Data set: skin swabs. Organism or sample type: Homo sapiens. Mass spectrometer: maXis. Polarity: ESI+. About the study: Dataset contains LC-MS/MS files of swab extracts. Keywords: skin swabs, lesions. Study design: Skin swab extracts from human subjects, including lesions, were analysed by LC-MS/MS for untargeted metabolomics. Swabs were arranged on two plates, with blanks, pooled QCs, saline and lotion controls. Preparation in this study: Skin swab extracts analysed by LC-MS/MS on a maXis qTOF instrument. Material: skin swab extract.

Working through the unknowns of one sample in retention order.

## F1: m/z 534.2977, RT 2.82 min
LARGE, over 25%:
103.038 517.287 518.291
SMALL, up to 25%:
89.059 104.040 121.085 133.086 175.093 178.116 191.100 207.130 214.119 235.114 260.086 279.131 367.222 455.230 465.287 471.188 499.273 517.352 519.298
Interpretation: Small ions: 121.085 C5H13O3+, 103.038 C4H7O3+, 89.059 C4H9O2+. Commonly read as 89.059 (polyethylene glycol unit), though other structures fit. Formula: undetermined. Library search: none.

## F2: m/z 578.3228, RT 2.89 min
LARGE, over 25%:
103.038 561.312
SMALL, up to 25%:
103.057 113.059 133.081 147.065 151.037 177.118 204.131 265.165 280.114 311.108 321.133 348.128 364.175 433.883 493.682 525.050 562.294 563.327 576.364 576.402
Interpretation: Small ions: 103.038 C4H7O3+. Formula: undetermined. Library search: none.

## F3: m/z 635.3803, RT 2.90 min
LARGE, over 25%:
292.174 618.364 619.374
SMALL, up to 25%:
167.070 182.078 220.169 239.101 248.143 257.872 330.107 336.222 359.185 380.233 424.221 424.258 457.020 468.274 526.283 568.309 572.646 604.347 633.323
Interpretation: Ion formula probably C28H59O15+. This scan alone may not settle the call. Much of the strong signal is not assigned to this ion.

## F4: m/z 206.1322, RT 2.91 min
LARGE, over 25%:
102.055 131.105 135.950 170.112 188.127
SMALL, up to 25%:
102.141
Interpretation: Precursor loses 2 H2O to 170.112. Formula: undetermined. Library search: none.

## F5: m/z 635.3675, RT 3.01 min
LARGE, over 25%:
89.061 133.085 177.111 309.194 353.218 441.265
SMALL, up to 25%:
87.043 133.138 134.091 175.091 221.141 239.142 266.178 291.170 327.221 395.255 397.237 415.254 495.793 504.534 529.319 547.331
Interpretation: Small ions: 89.061 C4H9O2+, 87.043 C4H7O2+. Commonly read as 89.061 (polyethylene glycol unit), though other structures fit. Formula: undetermined. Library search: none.

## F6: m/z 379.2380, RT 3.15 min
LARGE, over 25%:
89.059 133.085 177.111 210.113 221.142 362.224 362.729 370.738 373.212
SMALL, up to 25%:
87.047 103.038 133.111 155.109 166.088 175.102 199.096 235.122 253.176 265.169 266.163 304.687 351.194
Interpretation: Small ions: 103.038 C4H7O3+, 89.059 C4H9O2+. Commonly read as 89.059 (polyethylene glycol unit), though other structures fit. Formula: undetermined. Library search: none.

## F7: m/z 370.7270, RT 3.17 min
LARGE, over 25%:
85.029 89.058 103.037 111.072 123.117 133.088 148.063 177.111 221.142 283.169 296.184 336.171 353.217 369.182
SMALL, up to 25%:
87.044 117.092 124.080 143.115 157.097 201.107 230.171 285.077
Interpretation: Small ions: 103.037 C4H7O3+, 89.058 C4H9O2+, 87.044 C4H7O2+, 85.029 C4H5O2+. Commonly read as 89.058 (polyethylene glycol unit), though other structures fit. Formula: undetermined. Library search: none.

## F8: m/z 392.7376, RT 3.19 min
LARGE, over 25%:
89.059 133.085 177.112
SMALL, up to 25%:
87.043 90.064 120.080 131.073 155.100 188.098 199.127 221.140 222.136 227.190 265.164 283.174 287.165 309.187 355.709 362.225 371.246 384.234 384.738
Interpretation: Small ions: 89.059 C4H9O2+, 87.043 C4H7O2+. Commonly read as 89.059 (polyethylene glycol unit), though other structures fit. Formula: undetermined. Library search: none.

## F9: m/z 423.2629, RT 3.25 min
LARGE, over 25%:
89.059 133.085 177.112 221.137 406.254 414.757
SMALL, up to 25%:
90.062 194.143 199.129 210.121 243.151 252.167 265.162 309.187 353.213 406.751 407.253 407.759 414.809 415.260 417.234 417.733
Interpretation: Ion formula probably C21H35N4O5+. This spectrum alone may not be enough to confirm it. Confidence 0.56.
Annotated peaks: m/z 243.151 C15H19N2O+
Ranked candidates for C21H34N4O5 [M+H]+: CC(C)CC(N)C(=O)N1CCCC1C(=O)N1CCCC1C(=O)N1CCCC1C(=O)O (in silico), p=7%; CCC(C)C(N)C(=O)N1CCCC1C(=O)N1CCCC1C(=O)N1CCCC1C(=O)O (in silico), p=5%; none of these, p=88%

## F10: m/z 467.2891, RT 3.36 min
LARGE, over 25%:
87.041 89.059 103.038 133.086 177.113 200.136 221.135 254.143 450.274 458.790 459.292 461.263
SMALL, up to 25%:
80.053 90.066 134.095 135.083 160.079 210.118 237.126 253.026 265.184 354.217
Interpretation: Small ions: 103.038 C4H7O3+, 89.059 C4H9O2+. Commonly read as 89.059 (polyethylene glycol unit), though other structures fit. Formula: undetermined. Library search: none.

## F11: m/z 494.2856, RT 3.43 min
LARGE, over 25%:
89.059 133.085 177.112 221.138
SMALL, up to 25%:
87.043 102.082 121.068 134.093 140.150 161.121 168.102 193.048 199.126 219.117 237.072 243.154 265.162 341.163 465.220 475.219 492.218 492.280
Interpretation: Small ions: 89.059 C4H9O2+, 87.043 C4H7O2+. Commonly read as 89.059 (polyethylene glycol unit), though other structures fit. Formula: undetermined. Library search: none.

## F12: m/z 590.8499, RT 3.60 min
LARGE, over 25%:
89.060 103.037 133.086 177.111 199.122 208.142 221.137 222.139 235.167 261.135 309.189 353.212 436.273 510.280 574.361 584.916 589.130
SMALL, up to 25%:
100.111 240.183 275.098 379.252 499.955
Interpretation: Small ions: 100.111 C6H14N+, 89.060 C4H9O2+. Commonly read as 89.060 (polyethylene glycol unit), though other structures fit. Formula: undetermined. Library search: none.

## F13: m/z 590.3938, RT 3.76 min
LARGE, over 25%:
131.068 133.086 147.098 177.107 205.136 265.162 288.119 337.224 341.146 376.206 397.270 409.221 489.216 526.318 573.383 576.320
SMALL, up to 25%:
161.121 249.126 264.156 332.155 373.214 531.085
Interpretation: Formula: undetermined. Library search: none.

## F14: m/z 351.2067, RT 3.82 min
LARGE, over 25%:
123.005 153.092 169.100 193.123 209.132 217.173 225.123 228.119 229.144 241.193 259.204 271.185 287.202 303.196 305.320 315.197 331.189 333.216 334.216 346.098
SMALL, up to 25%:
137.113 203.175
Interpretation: Ion formula probably C20H29O5+. What was isolated is the M+2 isotope of that ion.

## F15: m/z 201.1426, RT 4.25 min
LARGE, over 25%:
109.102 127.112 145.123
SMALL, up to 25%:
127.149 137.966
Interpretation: Small ions: 127.149 C9H19+, 109.102 C8H13+. Formula: undetermined. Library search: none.
